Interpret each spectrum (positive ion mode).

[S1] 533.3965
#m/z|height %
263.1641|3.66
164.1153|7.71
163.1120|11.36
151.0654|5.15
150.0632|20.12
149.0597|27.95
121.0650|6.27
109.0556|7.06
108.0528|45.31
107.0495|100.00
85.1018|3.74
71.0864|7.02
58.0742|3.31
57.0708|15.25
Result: Low-mass fragments fit 163.1120 C11H15O+, 121.0650 C8H9O+, 107.0495 C7H7O+. RT = 1295 s

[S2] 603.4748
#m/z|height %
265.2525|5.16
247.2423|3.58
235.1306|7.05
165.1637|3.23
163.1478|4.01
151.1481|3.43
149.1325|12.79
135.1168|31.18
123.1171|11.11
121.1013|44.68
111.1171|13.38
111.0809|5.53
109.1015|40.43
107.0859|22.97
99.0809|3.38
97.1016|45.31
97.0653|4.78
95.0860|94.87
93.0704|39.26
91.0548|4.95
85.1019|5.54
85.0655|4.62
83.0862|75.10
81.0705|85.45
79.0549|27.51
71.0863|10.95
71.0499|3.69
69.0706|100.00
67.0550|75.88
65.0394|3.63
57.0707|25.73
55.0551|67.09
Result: Low-mass fragments fit 123.1171 C9H15+, 121.1013 C9H13+, 111.1171 C8H15+, 111.0809 C7H11O+, 109.1015 C8H13+, 107.0859 C8H11+, 97.1016 C7H13+, 95.0860 C7H11+, 93.0704 C7H9+, 85.1019 C6H13+, 83.0862 C6H11+, 81.0705 C6H9+, 79.0549 C6H7+, 69.0706 C5H9+. RT = 1319 s

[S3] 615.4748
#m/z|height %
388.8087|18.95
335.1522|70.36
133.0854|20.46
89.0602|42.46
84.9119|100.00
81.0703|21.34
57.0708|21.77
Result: Low-mass fragments fit 89.0602 C4H9O2+, 81.0703 C6H9+. RT = 1306 s

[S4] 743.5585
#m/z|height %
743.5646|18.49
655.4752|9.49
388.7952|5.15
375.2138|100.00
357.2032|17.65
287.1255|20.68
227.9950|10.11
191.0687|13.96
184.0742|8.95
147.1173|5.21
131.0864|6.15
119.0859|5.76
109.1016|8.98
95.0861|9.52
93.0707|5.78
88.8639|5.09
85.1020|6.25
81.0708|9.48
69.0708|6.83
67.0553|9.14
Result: Tentative composition C47H76NaO5+. RT = 1283 s

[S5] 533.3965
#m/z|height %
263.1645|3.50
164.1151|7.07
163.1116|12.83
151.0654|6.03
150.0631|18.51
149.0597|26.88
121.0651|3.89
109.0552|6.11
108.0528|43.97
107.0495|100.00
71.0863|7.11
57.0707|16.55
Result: Low-mass fragments fit 107.0495 C7H7O+, 71.0863 C5H11+. RT = 1305 s

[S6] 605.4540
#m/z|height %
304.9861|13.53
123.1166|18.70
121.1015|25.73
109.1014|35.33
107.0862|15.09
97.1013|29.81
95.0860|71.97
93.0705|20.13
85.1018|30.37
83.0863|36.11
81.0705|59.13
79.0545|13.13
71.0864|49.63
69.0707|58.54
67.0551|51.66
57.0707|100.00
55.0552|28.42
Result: Low-mass fragments fit 121.1015 C9H13+, 109.1014 C8H13+, 107.0862 C8H11+, 97.1013 C7H13+, 95.0860 C7H11+, 93.0705 C7H9+, 85.1018 C6H13+, 83.0863 C6H11+, 81.0705 C6H9+, 79.0545 C6H7+. RT = 1291 s

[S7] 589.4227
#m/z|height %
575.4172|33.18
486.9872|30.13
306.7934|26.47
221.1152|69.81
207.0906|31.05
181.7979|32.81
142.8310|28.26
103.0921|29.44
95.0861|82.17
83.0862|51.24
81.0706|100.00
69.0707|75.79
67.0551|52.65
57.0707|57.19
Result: Tentative composition C32H62O7P+. This scan alone may not settle the call. RT = 1281 s.
Peaks:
  57.0707 C4H9+
  67.0551 C5H7+
  69.0707 C5H9+
  81.0706 C6H9+
  83.0862 C6H11+
  95.0861 C7H11+

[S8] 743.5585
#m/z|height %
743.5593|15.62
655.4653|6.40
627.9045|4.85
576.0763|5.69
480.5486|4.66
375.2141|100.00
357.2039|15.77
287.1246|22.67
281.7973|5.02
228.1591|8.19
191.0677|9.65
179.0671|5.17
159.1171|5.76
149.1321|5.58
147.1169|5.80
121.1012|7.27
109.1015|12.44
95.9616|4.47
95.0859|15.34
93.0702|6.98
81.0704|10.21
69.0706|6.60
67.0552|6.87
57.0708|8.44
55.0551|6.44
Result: Tentative composition C47H76NaO5+. RT = 1288 s

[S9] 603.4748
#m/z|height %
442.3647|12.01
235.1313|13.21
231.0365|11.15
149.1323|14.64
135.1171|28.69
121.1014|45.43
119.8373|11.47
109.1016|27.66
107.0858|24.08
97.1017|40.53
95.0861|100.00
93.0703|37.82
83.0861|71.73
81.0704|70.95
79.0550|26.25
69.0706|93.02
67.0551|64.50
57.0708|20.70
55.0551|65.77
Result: Formula candidates: C34H68O6P+ 0.73. Top candidate: [M+H]+ of C34H67O6P. Under C34H68O6P+: assigned ions: 149.1323 C11H17+, 135.1171 C10H15+, 121.1014 C9H13+, 109.1016 C8H13+, 107.0858 C8H11+, 97.1017 C7H13+, 95.0861 C7H11+, 93.0703 C7H9+, 83.0861 C6H11+, 81.0704 C6H9+, 79.0550 C6H7+, 69.0706 C5H9+, 67.0551 C5H7+, 57.0708 C4H9+, 55.0551 C4H7+. RT = 1314 s

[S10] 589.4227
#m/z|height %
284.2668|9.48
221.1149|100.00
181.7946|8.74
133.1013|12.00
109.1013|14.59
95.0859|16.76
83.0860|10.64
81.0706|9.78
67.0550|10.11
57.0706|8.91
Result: Tentative composition C32H62O7P+. This scan alone may not settle the call. RT = 1291 s

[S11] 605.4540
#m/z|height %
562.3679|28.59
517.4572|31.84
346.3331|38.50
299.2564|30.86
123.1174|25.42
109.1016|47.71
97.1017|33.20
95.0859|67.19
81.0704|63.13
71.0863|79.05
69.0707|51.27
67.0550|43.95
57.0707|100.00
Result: Tentative composition C33H66O7P+. Another ion of the same compound would help confirm this. RT = 1286 s.
Peaks:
  57.0707 C4H9+
  67.0550 C5H7+
  69.0707 C5H9+
  71.0863 C5H11+
  81.0704 C6H9+
  95.0859 C7H11+
  97.1017 C7H13+
  109.1016 C8H13+
  123.1174 C9H15+

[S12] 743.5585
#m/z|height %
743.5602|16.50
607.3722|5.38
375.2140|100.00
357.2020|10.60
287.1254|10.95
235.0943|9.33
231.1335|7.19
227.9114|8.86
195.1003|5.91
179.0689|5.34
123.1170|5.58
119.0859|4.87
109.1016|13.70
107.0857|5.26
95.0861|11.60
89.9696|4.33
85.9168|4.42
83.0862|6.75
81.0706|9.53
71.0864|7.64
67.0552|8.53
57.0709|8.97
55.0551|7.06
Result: Low-mass fragments fit 123.1170 C9H15+, 109.1016 C8H13+, 107.0857 C8H11+, 95.0861 C7H11+, 83.0862 C6H11+, 81.0706 C6H9+. RT = 1293 s

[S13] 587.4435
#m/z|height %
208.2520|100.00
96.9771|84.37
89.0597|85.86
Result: Tentative composition C33H64O6P+. This scan alone may not settle the call. RT = 1295 s

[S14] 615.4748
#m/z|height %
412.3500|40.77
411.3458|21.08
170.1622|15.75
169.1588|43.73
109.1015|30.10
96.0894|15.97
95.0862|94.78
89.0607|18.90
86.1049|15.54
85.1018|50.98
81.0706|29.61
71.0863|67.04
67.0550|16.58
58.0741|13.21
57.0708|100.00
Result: Low-mass fragments fit 109.1015 C8H13+, 95.0862 C7H11+, 85.1018 C6H13+, 81.0706 C6H9+, 67.0550 C5H7+. RT = 1281 s

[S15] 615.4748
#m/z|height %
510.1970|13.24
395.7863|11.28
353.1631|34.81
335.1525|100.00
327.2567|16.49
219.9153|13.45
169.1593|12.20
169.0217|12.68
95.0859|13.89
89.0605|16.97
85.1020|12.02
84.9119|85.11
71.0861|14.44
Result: Low-mass fragments fit 169.1593 C11H21O+, 95.0859 C7H11+, 89.0605 C4H9O2+, 85.1020 C6H13+, 71.0861 C5H11+. RT = 1301 s

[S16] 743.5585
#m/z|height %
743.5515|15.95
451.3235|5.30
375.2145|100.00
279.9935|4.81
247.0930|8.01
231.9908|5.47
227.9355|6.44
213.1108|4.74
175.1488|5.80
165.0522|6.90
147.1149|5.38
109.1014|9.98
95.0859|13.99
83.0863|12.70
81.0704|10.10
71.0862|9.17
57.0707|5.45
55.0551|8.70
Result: Low-mass fragments fit 109.1014 C8H13+, 95.0859 C7H11+, 83.0863 C6H11+, 81.0704 C6H9+, 71.0862 C5H11+. RT = 1320 s

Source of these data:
Species: Homo sapiens
Instrument: Q Exactive Plus
Extract: MTBE/methanol
Material: blood plasma
Data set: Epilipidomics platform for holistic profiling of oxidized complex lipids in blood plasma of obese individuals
